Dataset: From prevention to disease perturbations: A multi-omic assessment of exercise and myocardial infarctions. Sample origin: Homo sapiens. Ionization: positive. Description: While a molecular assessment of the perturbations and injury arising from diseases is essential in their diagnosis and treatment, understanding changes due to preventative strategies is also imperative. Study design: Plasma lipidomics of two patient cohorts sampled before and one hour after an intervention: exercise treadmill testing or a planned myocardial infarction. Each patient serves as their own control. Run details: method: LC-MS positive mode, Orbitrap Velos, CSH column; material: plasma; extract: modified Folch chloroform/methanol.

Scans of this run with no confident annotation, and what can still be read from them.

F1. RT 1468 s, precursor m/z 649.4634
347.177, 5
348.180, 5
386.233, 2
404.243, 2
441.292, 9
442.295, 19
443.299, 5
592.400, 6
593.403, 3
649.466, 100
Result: Ion formula probably C42H64O3P+. The selected precursor is its M+2 isotope peak.

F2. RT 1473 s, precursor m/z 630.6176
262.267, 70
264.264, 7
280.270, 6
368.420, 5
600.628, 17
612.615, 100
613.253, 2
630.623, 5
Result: Ion formula probably C42H80NO2+. A better scan would help confirm this.

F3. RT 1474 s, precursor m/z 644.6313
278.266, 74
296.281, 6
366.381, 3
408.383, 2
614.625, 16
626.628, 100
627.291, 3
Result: The ion is C43H82NO2+. A better scan would help confirm this.

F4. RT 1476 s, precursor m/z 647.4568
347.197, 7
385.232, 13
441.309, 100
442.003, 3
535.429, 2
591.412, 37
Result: The ion is C42H64O3P+. A better scan would help confirm this.

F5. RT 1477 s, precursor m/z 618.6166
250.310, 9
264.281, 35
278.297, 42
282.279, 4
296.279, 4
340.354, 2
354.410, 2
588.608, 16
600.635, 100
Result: Ion formula probably C41H80NO2+. A better scan would help confirm this. Some main peaks are unassigned, so the spectrum may be mixed.

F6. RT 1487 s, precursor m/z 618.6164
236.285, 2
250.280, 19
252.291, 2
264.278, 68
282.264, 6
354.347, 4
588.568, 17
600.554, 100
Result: The ion is C41H80NO2+. A better scan would help confirm this. Some main peaks are unassigned, so the spectrum may be mixed.

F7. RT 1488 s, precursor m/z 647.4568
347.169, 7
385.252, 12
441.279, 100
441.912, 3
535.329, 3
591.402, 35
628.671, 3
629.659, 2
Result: The ion is C42H64O3P+. A better scan would help confirm this.

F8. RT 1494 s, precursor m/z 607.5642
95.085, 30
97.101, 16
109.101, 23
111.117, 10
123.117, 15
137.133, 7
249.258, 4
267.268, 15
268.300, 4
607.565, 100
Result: Assigned ions: 109.101 C8H13+, 97.101 C7H13+, 95.085 C7H11+. The ion is C39H75O4+. Likely class: Glycerolipids.

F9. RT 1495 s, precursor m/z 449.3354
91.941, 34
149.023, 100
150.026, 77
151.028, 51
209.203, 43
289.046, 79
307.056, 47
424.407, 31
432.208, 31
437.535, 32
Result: Ion formula probably C26H45N2O4+. A better scan would help confirm this.

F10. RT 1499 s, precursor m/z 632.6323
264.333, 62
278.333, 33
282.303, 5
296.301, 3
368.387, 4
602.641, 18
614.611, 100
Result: Ion formula probably C42H82NO2+. A better scan would help confirm this. Some main peaks are unassigned, so the spectrum may be mixed.

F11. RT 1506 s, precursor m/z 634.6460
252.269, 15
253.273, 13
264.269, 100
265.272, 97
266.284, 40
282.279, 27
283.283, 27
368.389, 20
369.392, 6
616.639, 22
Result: Ion formula probably C42H84NO2+.
Candidates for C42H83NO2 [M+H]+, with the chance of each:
N-[(E,2S,3R)-3-hydroxyoctadec-4-en-2-yl]tetracosanamide, CCCCCCCCCCCCCC=CC(O)C(C)NC(=O)CCCCCCCCCCCCCCCCCCCCCCC (12%)
CCCCCCCCCCCCCC=CC(O)CCNC(=O)CCCCCCCCCCCCCCCCCCCCCCC (in silico) (5%)
CCCCCCCCCCCCCC=CCC(CO)NC(=O)CCCCCCCCCCCCCCCCCCCCCCC (in silico) (3%)
not listed (80%)

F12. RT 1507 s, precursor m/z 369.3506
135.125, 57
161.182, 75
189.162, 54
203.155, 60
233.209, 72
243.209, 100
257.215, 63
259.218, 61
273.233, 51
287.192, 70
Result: Ion formula probably C27H45+. Some main peaks are unassigned, so the spectrum may be mixed.

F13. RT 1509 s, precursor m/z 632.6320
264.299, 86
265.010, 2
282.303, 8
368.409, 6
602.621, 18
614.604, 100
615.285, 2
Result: Reads as inorganic or metal-containing ion.

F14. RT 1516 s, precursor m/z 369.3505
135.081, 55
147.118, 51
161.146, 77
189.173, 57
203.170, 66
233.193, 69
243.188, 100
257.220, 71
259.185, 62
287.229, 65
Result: Ion formula probably C27H45+. A better scan would help confirm this. Some main peaks are unassigned, so the spectrum may be mixed.

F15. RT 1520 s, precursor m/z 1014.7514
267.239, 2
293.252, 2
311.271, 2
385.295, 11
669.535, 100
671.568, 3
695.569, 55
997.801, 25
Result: Ion formula probably C67H100NO6+. A better scan would help confirm this.

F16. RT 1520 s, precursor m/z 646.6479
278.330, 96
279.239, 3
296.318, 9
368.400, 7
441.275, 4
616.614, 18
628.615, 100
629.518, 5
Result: Ion C43H84NO2+, likely [M+H-H2O]+ of C43H85NO3; structure open. A better scan would help confirm this.

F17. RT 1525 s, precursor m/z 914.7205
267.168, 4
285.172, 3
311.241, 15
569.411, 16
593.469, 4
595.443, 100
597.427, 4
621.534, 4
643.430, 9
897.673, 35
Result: Ion formula probably C59H96NO6+. A better scan would help confirm this.

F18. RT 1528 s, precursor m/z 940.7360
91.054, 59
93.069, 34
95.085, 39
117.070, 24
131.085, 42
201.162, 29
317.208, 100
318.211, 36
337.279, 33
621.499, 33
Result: The ion is C61H98NO6+.

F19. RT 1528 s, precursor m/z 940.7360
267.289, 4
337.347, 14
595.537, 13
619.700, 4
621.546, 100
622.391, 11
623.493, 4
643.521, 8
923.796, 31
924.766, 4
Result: Fragments: 621.546 C39H73O5+, 337.347 C23H45O+. Ion formula probably C61H98NO6+.

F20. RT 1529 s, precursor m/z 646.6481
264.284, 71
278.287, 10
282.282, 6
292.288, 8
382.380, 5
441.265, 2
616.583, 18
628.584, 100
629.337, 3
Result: Ion formula probably C43H84NO2+. Some main peaks are unassigned, so the spectrum may be mixed.

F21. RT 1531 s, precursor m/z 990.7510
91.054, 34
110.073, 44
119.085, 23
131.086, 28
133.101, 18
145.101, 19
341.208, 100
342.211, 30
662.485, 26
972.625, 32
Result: Ion formula probably C65H100NO6+.

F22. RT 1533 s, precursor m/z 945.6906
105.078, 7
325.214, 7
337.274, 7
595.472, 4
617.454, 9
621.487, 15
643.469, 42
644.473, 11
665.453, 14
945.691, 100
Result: Assigned ions: 621.487 C41H65O4+, 337.274 C21H37O3+, 325.214 C20H30NaO2+. Ion formula probably C61H94NaO6+.

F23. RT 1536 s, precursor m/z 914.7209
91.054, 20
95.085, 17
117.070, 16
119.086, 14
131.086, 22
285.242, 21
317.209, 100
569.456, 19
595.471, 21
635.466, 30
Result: Assigned ions: 635.466 C41H63O5+, 595.471 C39H63O4+, 285.242 C17H33O3+, 131.086 C10H11+. The ion is C59H96NO6+.

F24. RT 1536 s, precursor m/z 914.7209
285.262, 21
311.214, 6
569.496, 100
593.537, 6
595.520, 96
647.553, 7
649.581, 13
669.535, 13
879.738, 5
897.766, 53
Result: Ion formula probably C59H96NO6+.

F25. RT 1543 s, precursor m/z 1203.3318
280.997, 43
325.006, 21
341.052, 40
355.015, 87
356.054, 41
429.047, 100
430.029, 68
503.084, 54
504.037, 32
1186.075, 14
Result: Reads as siloxane background ion. A better scan would help confirm this.

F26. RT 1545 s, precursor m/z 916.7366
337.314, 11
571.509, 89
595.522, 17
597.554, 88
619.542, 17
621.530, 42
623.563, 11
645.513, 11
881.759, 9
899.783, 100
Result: Ion formula probably C59H98NO6+.

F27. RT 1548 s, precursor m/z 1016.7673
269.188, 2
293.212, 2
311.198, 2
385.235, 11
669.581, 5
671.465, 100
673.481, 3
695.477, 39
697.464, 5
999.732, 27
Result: Ion C67H102NO6+, likely [M+NH4]+ of C67H98O6; structure open. A better scan would help confirm this.

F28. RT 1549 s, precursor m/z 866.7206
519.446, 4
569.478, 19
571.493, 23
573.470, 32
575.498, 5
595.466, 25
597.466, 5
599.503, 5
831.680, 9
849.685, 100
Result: The ion is C55H96NO6+. A better scan would help confirm this.

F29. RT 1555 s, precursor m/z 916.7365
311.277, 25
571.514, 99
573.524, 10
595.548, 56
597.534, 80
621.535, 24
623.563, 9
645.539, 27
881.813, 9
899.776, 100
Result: Ion formula probably C59H98NO6+.

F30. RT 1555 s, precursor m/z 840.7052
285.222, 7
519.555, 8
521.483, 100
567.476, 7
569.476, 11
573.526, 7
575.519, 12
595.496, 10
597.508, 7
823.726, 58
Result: Ion formula probably C53H94NO6+.
